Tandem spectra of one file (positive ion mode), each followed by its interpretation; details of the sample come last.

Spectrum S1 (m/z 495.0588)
m/z 177.056 (5)
m/z 287.051 (6) "C19H11OS+"
m/z 299.052 (5)
m/z 315.046 (10)
m/z 331.081 (100) "C17H15O7+ loss of C4H4O5S"
m/z 332.082 (15)
m/z 415.103 (55) "C21H19O9+ loss of SO3"
m/z 416.104 (13)
ID: Tentative composition C21H19O12S+. RT = 4.2 min

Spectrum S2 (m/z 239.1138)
m/z 125.057 (3)
m/z 126.065 (22) "C5H8N3O+ loss of C5H7NO2"
m/z 136.051 (3)
m/z 139.036 (14) "C5H5N3O2+•"
m/z 151.061 (4) "C6H7N4O+ loss of C4H8O2"
m/z 152.071 (7) "C8H10NO2+ loss of C2H5N3O"
m/z 153.053 (7) "C8H9O3+ loss of C2H6N4"
m/z 154.061 (22) "C6H8N3O2+ loss of C4H7NO"
m/z 167.091 (6) "C7H11N4O+ loss of C3H4O2"
m/z 196.058 (56) "C7H8N4O3+•"
m/z 210.074 (8)
m/z 211.082 (100) "C8H11N4O3+ loss of C2H4"
m/z 212.085 (7)
m/z 239.112 (6) "C10H15N4O3+ precursor"
ID: Tentatively 8-Ethoxycaffeine, CCOc1nc2c(c(=O)n(C)c(=O)n2C)n1C (C10H14N4O3, [M+H]+). RT = 4.2 min.
Candidates for C10H14N4O3 [M+H]+, with the chance of each: 8-Ethoxycaffeine, CCOc1nc2c(c(=O)n(C)c(=O)n2C)n1C 0.69; something else 0.31

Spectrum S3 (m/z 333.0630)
m/z 137.059 (100) "C8H9O2+ loss of C4H5N4NaO2S"
m/z 151.075 (57) "C9H11O2+ loss of C3H3N4NaO2S"
m/z 195.080 (35)
m/z 221.094 (27)
m/z 223.076 (27) "C10H13N3OS+•"
m/z 224.081 (20)
m/z 225.091 (28)
m/z 227.105 (37)
m/z 253.086 (43)
m/z 253.122 (32)
m/z 255.098 (26) "C12H14N3NaO2+•"
m/z 267.100 (20)
m/z 269.082 (23)
m/z 285.113 (22)
ID: Likely Sulfadimethoxine, COc1cc(NS(=O)(=O)c2ccc(N)cc2)nc(OC)n1 (C12H14N4O4S, [M+Na]+). Class: Benzene and substituted derivatives. Another ion of the same compound would help confirm this. RT = 4.3 min

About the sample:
Organism: Camellia sinensis
MS platform: maXis
This injection: method: C18 RP-UHPLC, maXis Impact HD, ESI positive; treatment: no brewing (dry leaves); strain: Oolong tea; extract: ethanol-water (19:1); brand: Allegro; material: dry tea leaves
Dataset: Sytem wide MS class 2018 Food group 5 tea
Keywords: tea, food, GFOP
Accession: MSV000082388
